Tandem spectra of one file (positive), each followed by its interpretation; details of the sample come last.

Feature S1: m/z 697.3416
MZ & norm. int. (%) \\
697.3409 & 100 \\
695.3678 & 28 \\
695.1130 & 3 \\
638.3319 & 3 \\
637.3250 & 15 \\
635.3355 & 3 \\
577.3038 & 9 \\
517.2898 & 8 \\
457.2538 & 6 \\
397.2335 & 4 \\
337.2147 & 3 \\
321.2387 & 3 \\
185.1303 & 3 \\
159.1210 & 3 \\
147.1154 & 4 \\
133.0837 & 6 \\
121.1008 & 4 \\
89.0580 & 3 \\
Tentative composition C33H54NaO14+. A better scan would help confirm this. tR 6.0 min.

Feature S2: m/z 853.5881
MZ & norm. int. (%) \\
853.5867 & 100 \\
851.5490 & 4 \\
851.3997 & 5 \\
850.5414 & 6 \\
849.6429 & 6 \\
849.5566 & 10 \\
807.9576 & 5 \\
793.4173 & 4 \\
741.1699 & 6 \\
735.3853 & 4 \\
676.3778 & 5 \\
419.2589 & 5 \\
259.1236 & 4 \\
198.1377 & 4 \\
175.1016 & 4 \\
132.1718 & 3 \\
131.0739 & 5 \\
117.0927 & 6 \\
Tentative composition C42H86NaO15+. This ion alone may not settle the call. tR 6.0 min.

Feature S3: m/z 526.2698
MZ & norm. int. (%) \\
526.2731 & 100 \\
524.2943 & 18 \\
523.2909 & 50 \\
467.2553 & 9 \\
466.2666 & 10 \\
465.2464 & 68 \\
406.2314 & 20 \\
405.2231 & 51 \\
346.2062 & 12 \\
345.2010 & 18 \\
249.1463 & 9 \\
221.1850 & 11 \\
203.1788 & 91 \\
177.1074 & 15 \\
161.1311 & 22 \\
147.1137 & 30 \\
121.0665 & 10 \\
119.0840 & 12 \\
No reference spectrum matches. No formula scored well. Neutral losses: C6H12O6 to 346.2062. tR 6.0 min.

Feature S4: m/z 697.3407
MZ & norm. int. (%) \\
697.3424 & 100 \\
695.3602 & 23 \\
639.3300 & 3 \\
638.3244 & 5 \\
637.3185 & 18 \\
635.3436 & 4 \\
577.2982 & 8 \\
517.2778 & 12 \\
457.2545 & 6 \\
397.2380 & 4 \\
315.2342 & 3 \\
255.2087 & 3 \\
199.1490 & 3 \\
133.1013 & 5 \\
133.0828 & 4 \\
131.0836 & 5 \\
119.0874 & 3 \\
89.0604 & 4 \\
Tentative composition C33H54NaO14+. A better scan would help confirm this. Confidence 0.76. tR 6.0 min.
Peak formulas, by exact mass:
89.0604: C4H9O2+
133.1013: C10H13+
457.2545: C25H38NaO6+
517.2778: C27H42NaO8+
637.3185: C31H50NaO12+ loss of C2H4O2
639.3300: C31H52NaO12+ loss of C2H2O2
697.3424: C33H54NaO14+ precursor

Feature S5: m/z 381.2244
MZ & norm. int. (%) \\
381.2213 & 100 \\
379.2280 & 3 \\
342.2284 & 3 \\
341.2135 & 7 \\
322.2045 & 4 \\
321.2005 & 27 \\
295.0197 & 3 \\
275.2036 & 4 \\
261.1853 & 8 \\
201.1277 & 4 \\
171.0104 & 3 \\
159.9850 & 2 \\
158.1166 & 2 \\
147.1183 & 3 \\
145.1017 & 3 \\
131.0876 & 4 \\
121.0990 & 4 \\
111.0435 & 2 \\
Tentative composition C19H34NaO6+. A better scan would help confirm this. tR 6.0 min.

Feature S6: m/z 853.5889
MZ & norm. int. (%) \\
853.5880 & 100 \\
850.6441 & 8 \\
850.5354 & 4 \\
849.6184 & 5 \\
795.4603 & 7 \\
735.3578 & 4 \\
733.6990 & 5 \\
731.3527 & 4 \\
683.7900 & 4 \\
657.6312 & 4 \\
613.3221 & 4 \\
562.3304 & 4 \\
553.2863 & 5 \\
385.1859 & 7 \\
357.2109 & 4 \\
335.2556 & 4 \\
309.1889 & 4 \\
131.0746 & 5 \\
Tentative composition C42H86NaO15+. This ion alone may not settle the call. tR 6.0 min.

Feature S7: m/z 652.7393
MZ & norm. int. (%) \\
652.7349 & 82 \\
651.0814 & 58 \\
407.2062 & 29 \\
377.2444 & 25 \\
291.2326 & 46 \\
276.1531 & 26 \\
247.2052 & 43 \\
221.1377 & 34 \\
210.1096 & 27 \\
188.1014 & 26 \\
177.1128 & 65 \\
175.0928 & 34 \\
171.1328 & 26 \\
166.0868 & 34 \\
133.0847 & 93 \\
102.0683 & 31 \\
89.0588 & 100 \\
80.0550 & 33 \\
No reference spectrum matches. No formula scored well. Small ions: 166.0868 C9H12NO2+, 89.0588 C4H9O2+. tR 6.1 min.

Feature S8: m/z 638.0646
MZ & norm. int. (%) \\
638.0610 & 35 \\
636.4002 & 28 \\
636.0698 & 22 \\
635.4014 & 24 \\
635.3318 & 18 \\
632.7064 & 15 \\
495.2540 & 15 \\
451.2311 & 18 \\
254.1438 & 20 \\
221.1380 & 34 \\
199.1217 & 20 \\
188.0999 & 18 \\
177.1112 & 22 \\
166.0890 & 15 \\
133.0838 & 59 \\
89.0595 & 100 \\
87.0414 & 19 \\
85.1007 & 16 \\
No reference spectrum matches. No formula scored well. Small ions: 89.0595 C4H9O2+, 85.1007 C6H13+. tR 6.1 min.

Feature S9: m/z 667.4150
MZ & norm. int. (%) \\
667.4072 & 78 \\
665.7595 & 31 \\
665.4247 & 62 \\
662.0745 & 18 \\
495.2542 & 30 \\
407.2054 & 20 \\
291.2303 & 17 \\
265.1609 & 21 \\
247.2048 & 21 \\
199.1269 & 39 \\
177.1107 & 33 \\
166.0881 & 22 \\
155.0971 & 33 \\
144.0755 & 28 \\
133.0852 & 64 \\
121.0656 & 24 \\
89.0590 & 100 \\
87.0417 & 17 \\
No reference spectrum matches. No formula scored well. Small ions: 144.0755 C5H10N3O2+, 89.0590 C4H9O2+. tR 6.1 min.

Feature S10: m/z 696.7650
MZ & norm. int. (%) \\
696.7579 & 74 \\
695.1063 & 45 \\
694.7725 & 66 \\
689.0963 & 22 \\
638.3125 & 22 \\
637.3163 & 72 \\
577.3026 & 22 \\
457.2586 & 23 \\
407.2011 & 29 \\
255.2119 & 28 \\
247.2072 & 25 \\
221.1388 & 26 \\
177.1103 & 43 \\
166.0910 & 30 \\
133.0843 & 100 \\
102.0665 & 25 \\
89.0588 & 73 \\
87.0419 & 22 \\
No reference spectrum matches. No formula scored well. Small ions: 89.0588 C4H9O2+. tR 6.1 min.

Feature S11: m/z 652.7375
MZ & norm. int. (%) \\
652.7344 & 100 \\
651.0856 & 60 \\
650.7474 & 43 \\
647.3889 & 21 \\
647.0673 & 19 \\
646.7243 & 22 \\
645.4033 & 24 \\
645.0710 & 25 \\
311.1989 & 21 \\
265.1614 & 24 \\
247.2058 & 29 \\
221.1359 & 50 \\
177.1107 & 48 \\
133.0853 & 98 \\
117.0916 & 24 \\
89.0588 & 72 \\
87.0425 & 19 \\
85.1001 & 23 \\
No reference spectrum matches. No formula scored well. Small ions: 117.0916 C6H13O2+, 89.0588 C4H9O2+, 85.1001 C6H13+. tR 6.1 min.

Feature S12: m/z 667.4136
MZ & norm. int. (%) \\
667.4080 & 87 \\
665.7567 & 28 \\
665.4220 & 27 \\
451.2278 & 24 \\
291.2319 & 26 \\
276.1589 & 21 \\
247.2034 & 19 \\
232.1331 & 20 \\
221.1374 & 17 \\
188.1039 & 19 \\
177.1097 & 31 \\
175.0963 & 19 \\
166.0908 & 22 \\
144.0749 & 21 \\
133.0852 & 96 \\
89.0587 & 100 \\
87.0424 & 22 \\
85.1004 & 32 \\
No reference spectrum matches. No formula scored well. Small ions: 89.0587 C4H9O2+, 85.1004 C6H13+. tR 6.1 min.

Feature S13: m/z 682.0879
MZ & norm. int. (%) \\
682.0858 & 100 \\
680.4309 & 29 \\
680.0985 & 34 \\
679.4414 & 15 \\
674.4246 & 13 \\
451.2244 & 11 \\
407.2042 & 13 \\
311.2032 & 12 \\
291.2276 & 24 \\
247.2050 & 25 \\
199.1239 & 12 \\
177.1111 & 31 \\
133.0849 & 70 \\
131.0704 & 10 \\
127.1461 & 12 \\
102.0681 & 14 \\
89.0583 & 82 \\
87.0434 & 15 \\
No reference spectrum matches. No formula scored well. Small ions: 131.0704 C6H11O3+, 87.0434 C4H7O2+. tR 6.1 min.

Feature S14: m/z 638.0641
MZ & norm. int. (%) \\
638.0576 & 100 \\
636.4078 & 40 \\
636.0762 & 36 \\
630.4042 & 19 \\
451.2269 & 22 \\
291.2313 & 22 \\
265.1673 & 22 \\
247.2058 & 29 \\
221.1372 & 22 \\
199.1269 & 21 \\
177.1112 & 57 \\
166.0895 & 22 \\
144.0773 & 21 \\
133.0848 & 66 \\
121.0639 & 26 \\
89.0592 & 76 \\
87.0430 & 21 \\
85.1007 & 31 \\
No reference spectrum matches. No formula scored well. Small ions: 89.0592 C4H9O2+, 87.0430 C4H7O2+, 85.1007 C6H13+. tR 6.1 min.

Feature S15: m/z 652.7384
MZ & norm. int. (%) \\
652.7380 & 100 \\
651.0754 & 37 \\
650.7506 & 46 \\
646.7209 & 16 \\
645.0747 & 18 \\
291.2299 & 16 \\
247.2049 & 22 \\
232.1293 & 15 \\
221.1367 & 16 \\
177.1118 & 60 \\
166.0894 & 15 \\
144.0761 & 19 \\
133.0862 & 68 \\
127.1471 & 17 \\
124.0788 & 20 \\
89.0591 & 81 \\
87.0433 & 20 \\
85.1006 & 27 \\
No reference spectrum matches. No formula scored well. Small ions: 144.0761 C5H10N3O2+, 133.0862 C6H13O3+, 127.1471 C9H19+, 89.0591 C4H9O2+, 87.0433 C4H7O2+, 85.1006 C6H13+. tR 6.1 min.

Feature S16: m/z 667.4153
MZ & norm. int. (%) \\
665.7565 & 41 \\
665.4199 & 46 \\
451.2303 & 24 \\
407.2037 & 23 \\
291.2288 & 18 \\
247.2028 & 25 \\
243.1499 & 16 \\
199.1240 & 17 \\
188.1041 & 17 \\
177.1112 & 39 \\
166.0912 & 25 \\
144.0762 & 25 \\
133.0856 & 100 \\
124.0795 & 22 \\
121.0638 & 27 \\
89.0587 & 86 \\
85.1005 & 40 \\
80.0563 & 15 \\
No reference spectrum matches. No formula scored well. Small ions: 144.0762 C5H10N3O2+, 89.0587 C4H9O2+, 85.1005 C6H13+. tR 6.1 min.

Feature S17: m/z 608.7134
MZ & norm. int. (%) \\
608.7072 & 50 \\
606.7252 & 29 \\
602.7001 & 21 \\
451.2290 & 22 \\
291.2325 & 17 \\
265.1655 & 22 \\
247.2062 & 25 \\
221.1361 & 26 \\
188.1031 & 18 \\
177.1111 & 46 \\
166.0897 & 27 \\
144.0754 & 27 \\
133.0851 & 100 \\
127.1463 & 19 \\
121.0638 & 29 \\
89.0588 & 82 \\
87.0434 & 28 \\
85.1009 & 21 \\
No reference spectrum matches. No formula scored well. Small ions: 89.0588 C4H9O2+, 87.0434 C4H7O2+, 85.1009 C6H13+. tR 6.1 min.

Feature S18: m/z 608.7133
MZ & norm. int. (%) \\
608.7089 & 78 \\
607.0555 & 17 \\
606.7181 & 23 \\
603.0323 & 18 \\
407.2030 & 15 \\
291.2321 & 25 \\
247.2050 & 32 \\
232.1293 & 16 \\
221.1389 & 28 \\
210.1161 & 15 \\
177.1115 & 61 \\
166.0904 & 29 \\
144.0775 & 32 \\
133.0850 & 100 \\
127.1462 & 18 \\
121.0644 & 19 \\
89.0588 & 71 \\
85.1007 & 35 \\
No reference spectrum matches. No formula scored well. Small ions: 89.0588 C4H9O2+, 85.1007 C6H13+. tR 6.1 min.

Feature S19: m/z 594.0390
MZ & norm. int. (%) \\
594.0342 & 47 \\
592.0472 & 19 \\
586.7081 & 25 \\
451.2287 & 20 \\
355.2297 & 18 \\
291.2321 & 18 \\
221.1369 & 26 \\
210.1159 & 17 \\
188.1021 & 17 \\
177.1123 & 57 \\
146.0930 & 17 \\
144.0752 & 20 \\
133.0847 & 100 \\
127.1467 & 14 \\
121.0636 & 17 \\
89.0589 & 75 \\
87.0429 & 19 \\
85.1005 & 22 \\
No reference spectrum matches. No formula scored well. Small ions: 89.0589 C4H9O2+, 87.0429 C4H7O2+, 85.1005 C6H13+. tR 6.1 min.

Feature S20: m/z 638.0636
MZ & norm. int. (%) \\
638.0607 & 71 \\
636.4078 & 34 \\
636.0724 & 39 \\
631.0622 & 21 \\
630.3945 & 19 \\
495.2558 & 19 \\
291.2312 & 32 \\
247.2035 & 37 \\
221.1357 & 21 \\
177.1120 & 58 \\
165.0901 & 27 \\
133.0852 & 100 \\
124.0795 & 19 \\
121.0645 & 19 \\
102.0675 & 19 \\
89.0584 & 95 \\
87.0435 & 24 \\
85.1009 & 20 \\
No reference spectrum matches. No formula scored well. Small ions: 87.0435 C4H7O2+, 85.1009 C6H13+. tR 6.1 min.

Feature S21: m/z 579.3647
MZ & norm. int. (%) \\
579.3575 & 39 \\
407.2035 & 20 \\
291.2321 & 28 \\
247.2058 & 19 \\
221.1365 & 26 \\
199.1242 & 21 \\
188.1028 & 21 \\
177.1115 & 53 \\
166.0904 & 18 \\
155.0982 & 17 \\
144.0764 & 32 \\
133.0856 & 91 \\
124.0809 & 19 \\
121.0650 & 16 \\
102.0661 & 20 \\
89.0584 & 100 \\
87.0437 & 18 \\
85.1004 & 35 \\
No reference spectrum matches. No formula scored well. Small ions: 121.0650 C8H9O+, 87.0437 C4H7O2+, 85.1004 C6H13+. tR 6.1 min.

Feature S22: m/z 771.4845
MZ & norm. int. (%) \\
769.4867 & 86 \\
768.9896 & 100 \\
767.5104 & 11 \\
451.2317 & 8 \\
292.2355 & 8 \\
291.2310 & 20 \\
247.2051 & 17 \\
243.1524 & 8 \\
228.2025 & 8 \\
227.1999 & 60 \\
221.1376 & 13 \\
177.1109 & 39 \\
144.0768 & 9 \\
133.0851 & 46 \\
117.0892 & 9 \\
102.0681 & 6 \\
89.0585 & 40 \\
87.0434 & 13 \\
Tentative composition C39H72NaO13+. A better scan would help confirm this. tR 6.1 min.

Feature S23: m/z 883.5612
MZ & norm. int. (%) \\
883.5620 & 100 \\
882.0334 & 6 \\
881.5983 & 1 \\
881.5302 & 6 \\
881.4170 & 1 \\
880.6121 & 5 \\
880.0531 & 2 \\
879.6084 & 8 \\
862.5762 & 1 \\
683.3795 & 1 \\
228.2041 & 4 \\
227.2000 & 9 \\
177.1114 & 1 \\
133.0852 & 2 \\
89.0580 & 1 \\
[M+Na]+ of C42H84O17; a weak lead is CCCCCCCCCCCC(=O)OCCOCCOCCOCCOCCOCCOCCOCCOCCOCCOCCOCCOCCOCCOCCO or something close to it. tR 6.2 min.

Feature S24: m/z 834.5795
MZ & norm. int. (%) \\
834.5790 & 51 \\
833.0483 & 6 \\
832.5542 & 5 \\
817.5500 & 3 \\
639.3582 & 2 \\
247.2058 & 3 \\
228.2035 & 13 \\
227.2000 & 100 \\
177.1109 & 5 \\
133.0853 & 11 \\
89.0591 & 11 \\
[M+NH4]+ of C40H80O16; probably CCCCCCCCCCCC(=O)OCCOCCOCCOCCOCCOCCOCCOCCOCCOCCOCCOCCOCCOCCO or a near isomer. Confidence 0.76. tR 6.2 min.
Peak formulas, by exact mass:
89.0591: C4H9O2+
133.0853: C6H13O3+
227.2000: C14H27O2+
834.5790: C40H84NO16+ precursor
Structure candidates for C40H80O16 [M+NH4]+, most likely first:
CCCCCCCCCCCC(=O)OCCOCCOCCOCCOCCOCCOCCOCCOCCOCCOCCOCCOCCOCCO: 0.76
none of these: 0.24

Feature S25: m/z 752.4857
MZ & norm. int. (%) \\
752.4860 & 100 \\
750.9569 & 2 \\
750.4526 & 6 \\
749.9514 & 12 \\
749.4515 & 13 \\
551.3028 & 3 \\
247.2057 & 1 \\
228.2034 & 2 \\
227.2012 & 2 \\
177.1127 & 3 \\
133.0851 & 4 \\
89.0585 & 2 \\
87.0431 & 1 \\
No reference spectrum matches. No formula scored well. Small ions: 89.0585 C4H9O2+, 87.0431 C4H7O2+. tR 6.2 min.

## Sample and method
Species: Homo sapiens
Instrument: maXis impact HD
Method: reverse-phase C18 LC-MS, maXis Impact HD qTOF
Extract: 90% ethanol-water
Material: stool (fecal swab)
Title: American Gut Phase 1 - Metabolomics
Tags: human, stool, fecal, metabolome
Repository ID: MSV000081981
